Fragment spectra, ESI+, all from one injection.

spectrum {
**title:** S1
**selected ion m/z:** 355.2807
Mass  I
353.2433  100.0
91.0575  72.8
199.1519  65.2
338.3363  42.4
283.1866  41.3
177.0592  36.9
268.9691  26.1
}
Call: Best ion formula, uncertain: C21H39O4+. This scan alone may not settle the call. Retention 9.4 min.

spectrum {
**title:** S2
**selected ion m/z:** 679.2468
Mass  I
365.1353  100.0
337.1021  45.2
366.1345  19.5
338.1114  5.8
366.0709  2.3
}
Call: Candidate ion formulas, none certain: C29H43O18+ (91% of fragment height). Retention 9.5 min.

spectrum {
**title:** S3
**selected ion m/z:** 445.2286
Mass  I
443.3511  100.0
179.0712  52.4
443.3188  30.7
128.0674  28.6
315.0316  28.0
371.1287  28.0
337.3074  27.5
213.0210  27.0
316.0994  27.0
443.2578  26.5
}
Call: Best ion formula, uncertain: C20H39NaO7P+. Another ion of the same compound would help confirm this. Retention 9.5 min.

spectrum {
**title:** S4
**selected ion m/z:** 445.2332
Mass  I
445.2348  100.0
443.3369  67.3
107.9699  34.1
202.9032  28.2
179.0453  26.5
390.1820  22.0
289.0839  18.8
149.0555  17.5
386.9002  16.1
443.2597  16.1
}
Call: Best ion formula, uncertain: C20H39NaO7P+. This scan alone may not settle the call. Retention 9.7 min.

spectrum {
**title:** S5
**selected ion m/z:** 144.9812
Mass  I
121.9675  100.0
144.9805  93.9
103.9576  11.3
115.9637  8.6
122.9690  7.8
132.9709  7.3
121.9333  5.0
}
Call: Likely inorganic or metal-containing ion. Retention 9.7 min.

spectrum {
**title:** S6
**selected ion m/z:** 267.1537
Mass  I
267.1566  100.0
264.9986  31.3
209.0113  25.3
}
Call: Ion formula C13H24NaO4+; adduct and structure open. This scan alone may not settle the call. Retention 9.8 min.

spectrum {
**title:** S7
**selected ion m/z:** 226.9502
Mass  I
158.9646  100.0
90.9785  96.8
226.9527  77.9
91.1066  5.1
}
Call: Probably not a sample metabolite as such: salt cluster ion, C3HO4F3Na3+. This scan alone may not settle the call. Retention 9.9 min.

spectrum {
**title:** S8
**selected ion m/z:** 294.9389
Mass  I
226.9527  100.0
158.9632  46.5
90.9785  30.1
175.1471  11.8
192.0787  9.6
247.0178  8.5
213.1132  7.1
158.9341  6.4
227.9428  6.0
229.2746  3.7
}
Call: Probably not a sample metabolite as such: salt cluster ion, C4O4F6Na3+. Retention 9.9 min.

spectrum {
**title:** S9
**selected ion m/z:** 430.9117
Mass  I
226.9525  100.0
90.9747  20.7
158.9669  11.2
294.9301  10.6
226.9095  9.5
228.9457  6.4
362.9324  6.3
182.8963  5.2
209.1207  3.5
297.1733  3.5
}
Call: Likely inorganic or metal-containing ion. Retention 9.9 min.

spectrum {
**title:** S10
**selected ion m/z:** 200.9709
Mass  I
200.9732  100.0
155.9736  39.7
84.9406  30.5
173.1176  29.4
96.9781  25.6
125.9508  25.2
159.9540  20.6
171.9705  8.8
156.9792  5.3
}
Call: Best ion formula, uncertain: C9H3ClNaO2+. Retention 9.9 min.

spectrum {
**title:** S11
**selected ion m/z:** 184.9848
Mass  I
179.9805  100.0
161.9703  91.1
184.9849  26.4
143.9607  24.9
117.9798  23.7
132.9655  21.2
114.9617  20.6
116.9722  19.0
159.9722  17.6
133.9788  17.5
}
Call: Likely inorganic or metal-containing ion. This scan alone may not settle the call. Retention 10.0 min.

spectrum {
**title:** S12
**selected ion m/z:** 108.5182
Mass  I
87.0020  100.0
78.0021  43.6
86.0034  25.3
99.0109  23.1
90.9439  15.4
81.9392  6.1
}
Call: Likely inorganic or metal-containing ion. This scan alone may not settle the call. Retention 10.0 min.

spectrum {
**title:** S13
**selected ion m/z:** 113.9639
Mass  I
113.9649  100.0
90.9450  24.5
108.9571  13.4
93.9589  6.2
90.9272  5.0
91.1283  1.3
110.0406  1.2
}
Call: Probably not a sample metabolite as such: iron adduct ion, FeC2H4NO+. This scan alone may not settle the call. Retention 10.0 min.

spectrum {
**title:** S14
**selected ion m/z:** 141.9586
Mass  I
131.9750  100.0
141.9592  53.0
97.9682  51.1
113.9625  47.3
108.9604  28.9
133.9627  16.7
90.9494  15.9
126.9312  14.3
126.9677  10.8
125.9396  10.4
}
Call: Likely inorganic or metal-containing ion. Retention 10.0 min.

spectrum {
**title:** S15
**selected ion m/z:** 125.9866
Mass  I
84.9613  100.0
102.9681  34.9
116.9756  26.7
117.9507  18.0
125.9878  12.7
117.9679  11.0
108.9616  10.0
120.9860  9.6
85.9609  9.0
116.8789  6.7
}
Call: Likely inorganic or metal-containing ion. This scan alone may not settle the call. Retention 10.0 min.

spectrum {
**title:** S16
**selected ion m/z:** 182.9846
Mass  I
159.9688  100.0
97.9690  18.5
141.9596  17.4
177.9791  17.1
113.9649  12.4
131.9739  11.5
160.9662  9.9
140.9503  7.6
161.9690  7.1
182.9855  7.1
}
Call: Likely inorganic or metal-containing ion. Retention 10.0 min.

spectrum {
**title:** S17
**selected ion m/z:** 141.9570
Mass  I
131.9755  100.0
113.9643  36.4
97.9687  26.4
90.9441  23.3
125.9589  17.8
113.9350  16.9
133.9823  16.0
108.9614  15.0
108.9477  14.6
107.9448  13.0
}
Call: Likely inorganic or metal-containing ion. This scan alone may not settle the call. Retention 10.0 min.

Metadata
Mass spectrometer: maXis
This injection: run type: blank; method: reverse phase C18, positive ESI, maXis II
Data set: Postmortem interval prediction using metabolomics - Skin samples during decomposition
